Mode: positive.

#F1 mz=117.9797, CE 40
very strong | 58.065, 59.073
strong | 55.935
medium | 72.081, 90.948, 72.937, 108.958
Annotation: No confident match or formula. The spectrum may be mixed. It comes off at 7.3 min.

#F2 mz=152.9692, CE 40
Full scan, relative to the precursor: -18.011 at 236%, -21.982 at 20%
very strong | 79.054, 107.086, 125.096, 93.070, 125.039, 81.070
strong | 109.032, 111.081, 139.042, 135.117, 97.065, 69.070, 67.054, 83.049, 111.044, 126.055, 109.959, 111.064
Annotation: No confident match or formula. It comes off at 7.4 min.

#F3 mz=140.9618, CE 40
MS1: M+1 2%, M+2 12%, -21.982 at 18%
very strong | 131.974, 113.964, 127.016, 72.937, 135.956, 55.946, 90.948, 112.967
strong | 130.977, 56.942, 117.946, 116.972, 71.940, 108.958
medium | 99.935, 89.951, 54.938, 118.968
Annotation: Likely inorganic or metal-containing ion. (p = 0.80). It comes off at 7.4 min.

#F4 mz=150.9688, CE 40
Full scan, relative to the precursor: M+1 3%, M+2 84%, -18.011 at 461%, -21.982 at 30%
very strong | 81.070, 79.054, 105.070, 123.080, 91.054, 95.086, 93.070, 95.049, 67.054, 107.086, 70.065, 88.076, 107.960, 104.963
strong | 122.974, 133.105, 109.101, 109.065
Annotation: Neutral losses: CO to 122.974, CH2O2 to 104.963. It comes off at 7.5 min.

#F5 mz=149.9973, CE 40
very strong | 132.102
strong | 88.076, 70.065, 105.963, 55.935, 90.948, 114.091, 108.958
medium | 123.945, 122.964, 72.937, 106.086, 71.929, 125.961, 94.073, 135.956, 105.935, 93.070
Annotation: Likely inorganic or metal-containing ion. (p = 0.80) The spectrum may be mixed. It comes off at 7.5 min.

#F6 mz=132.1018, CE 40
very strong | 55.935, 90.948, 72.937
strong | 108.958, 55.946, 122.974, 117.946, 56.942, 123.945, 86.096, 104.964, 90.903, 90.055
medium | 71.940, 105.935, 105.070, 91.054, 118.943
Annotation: Composition C6H14NO2+; not identified further. Some main peaks are unassigned, so the spectrum may be mixed. The spectrum may be mixed. It comes off at 7.5 min.

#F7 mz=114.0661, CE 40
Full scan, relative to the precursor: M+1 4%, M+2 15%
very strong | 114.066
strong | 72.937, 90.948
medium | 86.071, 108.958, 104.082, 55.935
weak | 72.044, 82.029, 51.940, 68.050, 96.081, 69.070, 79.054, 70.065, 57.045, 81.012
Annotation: [M+H]+ of C4H7N3O; best candidate, uncertain: Creatinine, CN1CC(=O)NC1=N. It comes off at 7.5 min.

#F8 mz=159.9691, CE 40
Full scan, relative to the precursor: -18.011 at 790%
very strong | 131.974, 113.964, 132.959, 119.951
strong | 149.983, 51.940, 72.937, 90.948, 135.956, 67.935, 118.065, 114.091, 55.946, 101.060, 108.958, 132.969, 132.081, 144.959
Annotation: Likely inorganic or metal-containing ion. (p = 0.80). It comes off at 7.6 min.

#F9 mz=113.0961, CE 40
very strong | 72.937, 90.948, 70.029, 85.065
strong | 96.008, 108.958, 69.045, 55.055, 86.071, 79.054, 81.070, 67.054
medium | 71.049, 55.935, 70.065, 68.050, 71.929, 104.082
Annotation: Neutral losses: C2H4 to 85.065. The spectrum may be mixed. It comes off at 7.6 min.

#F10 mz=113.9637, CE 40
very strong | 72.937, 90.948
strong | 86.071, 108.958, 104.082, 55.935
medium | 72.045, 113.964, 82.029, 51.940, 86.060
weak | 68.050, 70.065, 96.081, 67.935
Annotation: No confident match or formula. The spectrum may be mixed. It comes off at 7.6 min.

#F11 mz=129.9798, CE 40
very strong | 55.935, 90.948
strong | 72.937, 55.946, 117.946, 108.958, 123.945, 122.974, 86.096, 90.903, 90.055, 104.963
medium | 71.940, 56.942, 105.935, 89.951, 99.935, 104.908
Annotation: Likely inorganic or metal-containing ion. (p = 0.65) The spectrum may be mixed. It comes off at 7.6 min.

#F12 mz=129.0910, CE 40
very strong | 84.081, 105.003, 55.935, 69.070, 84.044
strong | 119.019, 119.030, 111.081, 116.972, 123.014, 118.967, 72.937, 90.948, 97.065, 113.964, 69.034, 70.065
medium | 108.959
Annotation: Neutral losses: H2O to 111.081, C2H4O2 to 69.070. The spectrum may be mixed. It comes off at 7.9 min.

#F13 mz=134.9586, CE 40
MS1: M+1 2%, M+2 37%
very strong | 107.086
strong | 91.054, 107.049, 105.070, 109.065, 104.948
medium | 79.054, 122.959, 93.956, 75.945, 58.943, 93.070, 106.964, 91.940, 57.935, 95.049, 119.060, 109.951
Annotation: Likely inorganic or metal-containing ion. This scan alone may not settle the call. (p = 0.78). It comes off at 7.9 min.

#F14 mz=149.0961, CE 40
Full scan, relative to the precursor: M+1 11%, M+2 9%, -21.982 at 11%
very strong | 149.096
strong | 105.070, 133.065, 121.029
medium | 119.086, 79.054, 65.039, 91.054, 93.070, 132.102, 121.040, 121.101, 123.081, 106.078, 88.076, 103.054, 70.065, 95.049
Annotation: Neutral losses: CO to 121.101, CH2O to 119.086, C2H6O to 103.054. It comes off at 8.0 min.

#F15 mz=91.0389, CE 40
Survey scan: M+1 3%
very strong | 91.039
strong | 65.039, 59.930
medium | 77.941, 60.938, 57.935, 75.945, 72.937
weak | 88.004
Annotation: Best ion formula, uncertain: C3H7O3+. The call may need more than this one scan. It comes off at 8.0 min.

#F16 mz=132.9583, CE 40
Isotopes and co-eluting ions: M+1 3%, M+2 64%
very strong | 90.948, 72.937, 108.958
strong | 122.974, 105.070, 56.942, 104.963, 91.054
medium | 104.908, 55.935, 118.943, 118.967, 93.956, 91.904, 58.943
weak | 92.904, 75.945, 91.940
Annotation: Likely inorganic or metal-containing ion. (p = 0.80). It comes off at 8.1 min.

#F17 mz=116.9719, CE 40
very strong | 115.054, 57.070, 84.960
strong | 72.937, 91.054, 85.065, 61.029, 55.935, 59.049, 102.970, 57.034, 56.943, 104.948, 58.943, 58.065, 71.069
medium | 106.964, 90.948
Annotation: No confident match or formula. The spectrum may be mixed. It comes off at 8.1 min.

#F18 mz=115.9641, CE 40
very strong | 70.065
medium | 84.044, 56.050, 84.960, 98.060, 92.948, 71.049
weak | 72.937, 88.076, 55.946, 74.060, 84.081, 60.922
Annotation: Unknown. The spectrum may be mixed. It comes off at 8.1 min.

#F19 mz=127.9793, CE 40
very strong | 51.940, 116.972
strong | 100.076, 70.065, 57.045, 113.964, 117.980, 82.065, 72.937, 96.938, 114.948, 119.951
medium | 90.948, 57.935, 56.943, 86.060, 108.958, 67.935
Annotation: Likely inorganic or metal-containing ion. (p = 0.80) The spectrum may be mixed. It comes off at 8.1 min.

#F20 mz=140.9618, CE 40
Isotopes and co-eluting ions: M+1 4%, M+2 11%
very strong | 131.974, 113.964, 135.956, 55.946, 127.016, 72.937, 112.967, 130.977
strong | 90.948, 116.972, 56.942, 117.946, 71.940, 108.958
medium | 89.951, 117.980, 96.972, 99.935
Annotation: Likely inorganic or metal-containing ion. (p = 0.80). It comes off at 8.2 min.

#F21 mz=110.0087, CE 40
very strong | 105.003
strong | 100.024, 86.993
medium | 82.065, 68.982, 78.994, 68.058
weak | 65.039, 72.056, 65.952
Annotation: Probably not a sample metabolite as such: magnesium adduct ion, MgC3H4NO2+. (p = 0.96) The spectrum may be mixed. It comes off at 8.3 min.

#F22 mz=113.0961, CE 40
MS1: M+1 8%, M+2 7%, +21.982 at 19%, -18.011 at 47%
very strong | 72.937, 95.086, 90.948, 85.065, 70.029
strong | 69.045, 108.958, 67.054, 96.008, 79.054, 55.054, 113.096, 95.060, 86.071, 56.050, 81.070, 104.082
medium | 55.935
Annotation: Ion C7H13O+, likely [M+H]+ of C7H12O; structure open. It comes off at 8.3 min.

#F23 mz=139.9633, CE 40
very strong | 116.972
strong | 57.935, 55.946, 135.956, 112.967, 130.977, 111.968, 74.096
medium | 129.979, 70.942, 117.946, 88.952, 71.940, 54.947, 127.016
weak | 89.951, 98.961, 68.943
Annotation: Likely inorganic or metal-containing ion. (p = 0.80) The spectrum may be mixed. It comes off at 8.3 min.

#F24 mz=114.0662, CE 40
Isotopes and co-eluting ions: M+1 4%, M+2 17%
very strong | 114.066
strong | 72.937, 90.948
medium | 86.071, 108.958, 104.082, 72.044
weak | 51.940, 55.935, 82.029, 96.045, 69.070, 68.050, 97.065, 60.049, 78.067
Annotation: [M+H]+ of C4H7N3O; best candidate, uncertain: Creatinine, CN1CC(=O)NC1=N. It comes off at 8.3 min.

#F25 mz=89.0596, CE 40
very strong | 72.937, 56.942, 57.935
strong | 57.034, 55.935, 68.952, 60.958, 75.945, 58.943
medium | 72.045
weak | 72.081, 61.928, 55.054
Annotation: Likely inorganic or metal-containing ion. (p = 0.80) The spectrum may be mixed. It comes off at 8.3 min.

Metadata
Organism: Homo sapiens
Instrument: Thermo Q Exactive HF-X Orbitrap
Run details: material: monocytes (cultured cells); method: reversed phase C18, positive mode; treatment: beta-glucan; chromatography: Reversed phase; ACQUITY UPLC BEH C18 (100 x 2.1mm,1.7um); sample source: Cultured cells
Project: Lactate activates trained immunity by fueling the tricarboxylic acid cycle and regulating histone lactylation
